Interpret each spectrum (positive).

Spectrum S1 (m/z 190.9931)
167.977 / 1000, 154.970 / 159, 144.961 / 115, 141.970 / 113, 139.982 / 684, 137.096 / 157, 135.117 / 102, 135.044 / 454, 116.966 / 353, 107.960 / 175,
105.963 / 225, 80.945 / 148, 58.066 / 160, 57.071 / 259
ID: Reads as inorganic or metal-containing ion. Confidence 0.80. RT = 6.8 min

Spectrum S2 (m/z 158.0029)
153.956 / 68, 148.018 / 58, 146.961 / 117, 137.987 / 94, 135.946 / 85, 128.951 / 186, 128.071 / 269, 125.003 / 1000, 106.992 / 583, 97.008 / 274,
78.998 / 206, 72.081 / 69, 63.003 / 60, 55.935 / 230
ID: No annotation. RT = 6.7 min

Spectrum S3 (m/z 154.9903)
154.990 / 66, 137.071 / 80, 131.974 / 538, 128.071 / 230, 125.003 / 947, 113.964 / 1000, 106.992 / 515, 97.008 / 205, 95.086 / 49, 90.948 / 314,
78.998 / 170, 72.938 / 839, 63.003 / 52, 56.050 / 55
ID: Probably not a sample metabolite as such: iron adduct ion, FeC4H7N2O+. Confidence 0.90. RT = 6.5 min

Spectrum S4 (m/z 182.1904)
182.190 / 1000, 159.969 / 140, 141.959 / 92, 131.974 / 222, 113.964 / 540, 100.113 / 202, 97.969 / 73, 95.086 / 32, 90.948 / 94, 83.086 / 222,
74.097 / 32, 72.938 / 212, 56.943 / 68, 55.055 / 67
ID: Best ion formula, uncertain: C12H24N+. RT = 6.8 min

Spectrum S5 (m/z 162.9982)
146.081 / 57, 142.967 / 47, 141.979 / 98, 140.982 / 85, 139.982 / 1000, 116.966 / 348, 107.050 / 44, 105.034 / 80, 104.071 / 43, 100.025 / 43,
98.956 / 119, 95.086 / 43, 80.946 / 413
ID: Reads as inorganic or metal-containing ion. Confidence 0.80. RT = 6.8 min

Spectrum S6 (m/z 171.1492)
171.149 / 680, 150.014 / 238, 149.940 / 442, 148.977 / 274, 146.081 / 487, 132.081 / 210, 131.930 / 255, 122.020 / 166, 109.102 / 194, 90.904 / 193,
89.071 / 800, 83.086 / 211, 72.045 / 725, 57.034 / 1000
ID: Likely formula C9H18N2O ([M+H]+, ion C9H19N2O+). Confidence 0.80. RT = 6.7 min.
Fragment ions: 57.034: C3H5O+; 72.045: C3H6NO+ loss of C6H13N; 83.086: C6H11+ loss of C3H8N2O; 89.071: C3H9N2O+ loss of C6H10; 109.102: C8H13+ loss of CH6N2O; 171.149: C9H19N2O+ (precursor)

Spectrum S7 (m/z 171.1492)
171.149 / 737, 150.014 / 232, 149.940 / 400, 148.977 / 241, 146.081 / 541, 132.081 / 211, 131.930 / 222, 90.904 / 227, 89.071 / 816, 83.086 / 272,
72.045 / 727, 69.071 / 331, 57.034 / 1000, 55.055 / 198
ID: Likely formula C9H18N2O ([M+H]+, ion C9H19N2O+). Confidence 0.79. RT = 6.5 min.
Fragment ions: 55.055: C4H7+; 57.034: C3H5O+; 69.071: C5H9+; 72.045: C3H6NO+ loss of C6H13N; 83.086: C6H11+ loss of C3H8N2O; 89.071: C3H9N2O+ loss of C6H10; 171.149: C9H19N2O+ (precursor)

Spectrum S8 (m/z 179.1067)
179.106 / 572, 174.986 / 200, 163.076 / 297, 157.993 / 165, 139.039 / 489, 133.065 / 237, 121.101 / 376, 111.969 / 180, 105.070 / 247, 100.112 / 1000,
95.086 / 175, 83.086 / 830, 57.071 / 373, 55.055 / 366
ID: Ion formula C11H15O2+; adduct and structure open. Confidence 0.98. RT = 6.5 min.
Fragment ions: 55.055: C4H7+; 57.071: C4H9+; 83.086: C6H11+ loss of C5H4O2; 95.086: C7H11+ loss of C4H4O2; 105.070: C8H9+ loss of C3H6O2; 121.101: C9H13+ loss of C2H2O2; 133.065: C9H9O+ loss of C2H6O; 163.076: C10H11O2+ loss of CH4; 179.106: C11H15O2+ (precursor)

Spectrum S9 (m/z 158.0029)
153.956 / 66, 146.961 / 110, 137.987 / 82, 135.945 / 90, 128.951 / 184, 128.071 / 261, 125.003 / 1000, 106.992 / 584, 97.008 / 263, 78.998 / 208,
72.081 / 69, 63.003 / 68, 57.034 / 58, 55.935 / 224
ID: No confident match or formula. RT = 6.8 min

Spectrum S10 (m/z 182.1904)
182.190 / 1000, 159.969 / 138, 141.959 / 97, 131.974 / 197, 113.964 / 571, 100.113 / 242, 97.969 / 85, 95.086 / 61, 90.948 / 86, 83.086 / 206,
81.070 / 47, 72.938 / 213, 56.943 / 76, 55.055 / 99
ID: Best ion formula, uncertain: C12H24N+. RT = 6.7 min

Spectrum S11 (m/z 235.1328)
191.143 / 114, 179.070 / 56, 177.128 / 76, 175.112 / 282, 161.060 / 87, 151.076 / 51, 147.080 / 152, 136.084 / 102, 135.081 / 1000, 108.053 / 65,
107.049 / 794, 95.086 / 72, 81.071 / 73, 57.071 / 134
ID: Likely formula C14H18O3 ([M+H]+, ion C14H19O3+). Confidence 0.83. RT = 6.7 min.
Fragment ions: 57.071: C4H9+; 81.071: C6H9+; 95.086: C7H11+; 107.049: C7H7O+; 135.081: C9H11O+; 147.080: C10H11O+ loss of C4H8O2; 151.076: C9H11O2+ loss of C5H8O; 161.060: C10H9O2+ loss of C4H10O; 175.112: C12H15O+ loss of C2H4O2; 177.128: C12H17O+ loss of C2H2O2; 179.070: C10H11O3+ loss of C4H8; 191.143: C13H19O+ loss of CO2

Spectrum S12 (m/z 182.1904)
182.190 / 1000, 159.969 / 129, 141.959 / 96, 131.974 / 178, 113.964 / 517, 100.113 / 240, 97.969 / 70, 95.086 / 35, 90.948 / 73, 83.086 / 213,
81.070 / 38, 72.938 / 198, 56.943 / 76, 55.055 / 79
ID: Best ion formula, uncertain: C12H24N+. RT = 6.6 min

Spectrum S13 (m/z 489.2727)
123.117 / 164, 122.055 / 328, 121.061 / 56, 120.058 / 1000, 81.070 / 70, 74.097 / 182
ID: Low-mass fragments fit 123.117 C9H15+, 81.070 C6H9+, 74.097 C4H12N+. RT = 6.9 min

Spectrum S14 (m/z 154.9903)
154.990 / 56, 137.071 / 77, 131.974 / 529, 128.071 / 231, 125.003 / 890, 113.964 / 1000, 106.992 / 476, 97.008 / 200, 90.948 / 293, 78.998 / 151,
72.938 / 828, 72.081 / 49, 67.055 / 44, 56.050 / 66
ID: Probably not a sample metabolite as such: iron adduct ion, FeC4H7N2O+. Confidence 0.90. RT = 6.6 min

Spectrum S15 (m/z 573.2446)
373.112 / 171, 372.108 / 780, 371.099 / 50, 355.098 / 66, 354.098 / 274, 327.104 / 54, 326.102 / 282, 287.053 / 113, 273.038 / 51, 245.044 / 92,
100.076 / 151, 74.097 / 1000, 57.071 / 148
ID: Low-mass fragments fit 100.076 C5H10NO+, 74.097 C4H12N+, 57.071 C4H9+. RT = 6.6 min

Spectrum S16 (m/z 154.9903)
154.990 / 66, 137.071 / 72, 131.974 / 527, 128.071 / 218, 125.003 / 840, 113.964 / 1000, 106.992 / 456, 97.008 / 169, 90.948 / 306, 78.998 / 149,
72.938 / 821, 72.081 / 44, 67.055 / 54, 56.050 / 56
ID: Probably not a sample metabolite as such: iron adduct ion, FeC4H7N2O+. Confidence 0.90. RT = 6.7 min

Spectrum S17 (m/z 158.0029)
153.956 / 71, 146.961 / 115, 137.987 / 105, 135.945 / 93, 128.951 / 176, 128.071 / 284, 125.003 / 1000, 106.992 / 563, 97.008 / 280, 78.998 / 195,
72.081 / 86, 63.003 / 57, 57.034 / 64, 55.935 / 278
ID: Not annotated. RT = 6.5 min

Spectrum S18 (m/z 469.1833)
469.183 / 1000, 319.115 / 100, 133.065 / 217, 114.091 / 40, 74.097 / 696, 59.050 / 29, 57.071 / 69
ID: Best ion formula, uncertain: C21H34KO9+. This ion alone may not settle the call. RT = 6.9 min

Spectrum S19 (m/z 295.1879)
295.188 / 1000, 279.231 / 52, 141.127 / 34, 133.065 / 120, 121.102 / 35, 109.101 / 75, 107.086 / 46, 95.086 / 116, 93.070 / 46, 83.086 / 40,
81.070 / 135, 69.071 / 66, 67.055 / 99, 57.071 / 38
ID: Likely formula C15H28O4 ([M+Na]+, ion C15H28NaO4+). This ion alone may not settle the call. Confidence 0.70. RT = 6.7 min.
Fragment ions: 57.071: C4H9+; 67.055: C5H7+; 69.071: C5H9+; 81.070: C6H9+; 83.086: C6H11+; 93.070: C7H9+; 95.086: C7H11+; 107.086: C8H11+; 109.101: C8H13+; 121.102: C9H13+; 133.065: C9H9O+; 141.127: C9H17O+; 295.188: C15H28NaO4+ (precursor)

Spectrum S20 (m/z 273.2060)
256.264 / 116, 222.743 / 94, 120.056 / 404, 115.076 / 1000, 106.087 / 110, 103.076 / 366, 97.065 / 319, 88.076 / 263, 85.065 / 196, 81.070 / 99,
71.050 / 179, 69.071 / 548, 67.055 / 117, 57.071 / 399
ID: Likely formula C15H28O4 ([M+H]+, ion C15H29O4+). Confidence 0.76. RT = 6.7 min.
Fragment ions: 57.071: C4H9+; 67.055: C5H7+; 69.071: C5H9+; 71.050: C4H7O+; 81.070: C6H9+; 85.065: C5H9O+; 97.065: C6H9O+; 103.076: C5H11O2+; 115.076: C6H11O2+

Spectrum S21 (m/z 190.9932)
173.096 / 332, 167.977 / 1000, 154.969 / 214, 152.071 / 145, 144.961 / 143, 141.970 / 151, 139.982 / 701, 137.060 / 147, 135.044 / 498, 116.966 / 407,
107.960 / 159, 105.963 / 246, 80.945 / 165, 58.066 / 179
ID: Reads as inorganic or metal-containing ion. Confidence 0.80. RT = 6.6 min

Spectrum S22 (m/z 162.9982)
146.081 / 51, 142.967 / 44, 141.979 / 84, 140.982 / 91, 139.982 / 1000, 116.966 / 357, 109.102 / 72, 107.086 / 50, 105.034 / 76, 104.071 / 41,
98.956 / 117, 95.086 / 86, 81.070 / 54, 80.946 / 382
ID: Reads as inorganic or metal-containing ion. Confidence 0.80. RT = 6.5 min

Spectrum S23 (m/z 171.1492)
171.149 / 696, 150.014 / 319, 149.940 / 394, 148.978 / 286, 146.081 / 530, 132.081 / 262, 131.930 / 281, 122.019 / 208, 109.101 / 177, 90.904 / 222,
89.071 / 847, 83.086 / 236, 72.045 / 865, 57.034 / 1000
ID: Likely formula C9H18N2O ([M+H]+, ion C9H19N2O+). Confidence 0.80. RT = 6.8 min.
Fragment ions: 57.034: C3H5O+; 72.045: C3H6NO+ loss of C6H13N; 83.086: C6H11+ loss of C3H8N2O; 89.071: C3H9N2O+ loss of C6H10; 109.101: C8H13+ loss of CH6N2O; 171.149: C9H19N2O+ (precursor)

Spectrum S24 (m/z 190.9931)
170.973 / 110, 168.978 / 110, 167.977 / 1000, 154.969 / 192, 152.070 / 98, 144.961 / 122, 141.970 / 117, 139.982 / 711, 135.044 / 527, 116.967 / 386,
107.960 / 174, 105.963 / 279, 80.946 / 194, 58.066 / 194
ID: Reads as inorganic or metal-containing ion. Confidence 0.80. RT = 6.7 min

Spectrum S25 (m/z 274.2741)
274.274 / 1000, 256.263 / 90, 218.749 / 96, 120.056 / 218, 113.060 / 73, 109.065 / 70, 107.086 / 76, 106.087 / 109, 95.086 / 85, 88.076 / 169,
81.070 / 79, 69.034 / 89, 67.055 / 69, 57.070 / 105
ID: Best ion formula, uncertain: C16H36NO2+. Confidence 0.66. RT = 6.6 min.
Candidates for C16H32O2 [M+NH4]+, with the chance of each: Palmitic acid, CCCCCCCCCCCCCCCC(=O)O 0.30; Methyl pentadecanoate, CCCCCCCCCCCCCCC(=O)OC 0.04; not listed 0.66
Fragment ions: 57.070: C4H9+; 67.055: C5H7+; 69.034: C4H5O+; 81.070: C6H9+; 88.076: C4H10NO+; 95.086: C7H11+; 106.087: C4H12NO2+; 107.086: C8H11+; 274.274: C16H36NO2+ (precursor)

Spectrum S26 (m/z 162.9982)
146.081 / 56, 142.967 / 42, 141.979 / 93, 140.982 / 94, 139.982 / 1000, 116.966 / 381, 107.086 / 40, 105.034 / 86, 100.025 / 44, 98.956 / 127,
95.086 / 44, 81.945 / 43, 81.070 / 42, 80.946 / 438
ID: Reads as inorganic or metal-containing ion. Confidence 0.80. RT = 6.6 min

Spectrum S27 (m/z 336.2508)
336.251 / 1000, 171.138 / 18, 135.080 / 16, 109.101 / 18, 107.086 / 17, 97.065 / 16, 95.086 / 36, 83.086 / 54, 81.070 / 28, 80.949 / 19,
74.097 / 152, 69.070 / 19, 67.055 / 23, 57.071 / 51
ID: Best ion formula, uncertain: C18H35NNaO3+. This ion alone may not settle the call. Confidence 0.74. RT = 6.8 min.
Fragment ions: 57.071: C4H9+; 67.055: C5H7+; 69.070: C5H9+; 74.097: C4H12N+; 81.070: C6H9+; 83.086: C6H11+; 95.086: C7H11+; 97.065: C6H9O+; 107.086: C8H11+; 109.101: C8H13+; 135.080: C9H11O+; 171.138: C10H19O2+; 336.251: C18H35NNaO3+ (precursor)

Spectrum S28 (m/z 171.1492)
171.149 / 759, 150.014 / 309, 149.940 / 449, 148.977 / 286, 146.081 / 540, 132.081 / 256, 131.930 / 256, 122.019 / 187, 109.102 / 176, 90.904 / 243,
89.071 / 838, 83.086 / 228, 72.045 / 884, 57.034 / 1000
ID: Likely formula C9H18N2O ([M+H]+, ion C9H19N2O+). Confidence 0.81. RT = 6.6 min.
Fragment ions: 57.034: C3H5O+; 72.045: C3H6NO+ loss of C6H13N; 83.086: C6H11+ loss of C3H8N2O; 89.071: C3H9N2O+ loss of C6H10; 109.102: C8H13+ loss of CH6N2O; 171.149: C9H19N2O+ (precursor)

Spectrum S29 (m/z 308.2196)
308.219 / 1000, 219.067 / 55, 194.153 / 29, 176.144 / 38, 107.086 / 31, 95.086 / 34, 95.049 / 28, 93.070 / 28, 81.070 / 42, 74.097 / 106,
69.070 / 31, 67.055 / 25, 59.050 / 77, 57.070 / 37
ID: Best ion formula, uncertain: C16H31NNaO3+. This ion alone may not settle the call. Confidence 0.73. RT = 6.6 min.
Fragment ions: 57.070: C4H9+; 59.050: C3H7O+; 67.055: C5H7+; 69.070: C5H9+; 74.097: C4H12N+; 81.070: C6H9+; 93.070: C7H9+; 95.049: C6H7O+; 95.086: C7H11+; 107.086: C8H11+; 194.153: C10H21NNaO+; 308.219: C16H31NNaO3+ (precursor)

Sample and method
Source given for the study: environmental samples
MS platform: Q Exactive HF
Preparation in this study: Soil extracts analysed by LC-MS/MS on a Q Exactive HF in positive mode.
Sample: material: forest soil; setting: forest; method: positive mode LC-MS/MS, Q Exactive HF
Project: Tuebingen Forest Soil Meta-Metabolome
